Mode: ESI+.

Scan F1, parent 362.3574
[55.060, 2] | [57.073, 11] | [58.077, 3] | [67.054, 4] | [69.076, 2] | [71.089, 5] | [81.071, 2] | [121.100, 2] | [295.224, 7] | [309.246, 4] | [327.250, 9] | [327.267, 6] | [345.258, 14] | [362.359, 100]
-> By mass alone: 67.054 C5H7+. It comes off at 9.2 min.

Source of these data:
Source: Mus musculus
Time: 1 year old
Material: retinal tissue
Genotype: wild type
Project: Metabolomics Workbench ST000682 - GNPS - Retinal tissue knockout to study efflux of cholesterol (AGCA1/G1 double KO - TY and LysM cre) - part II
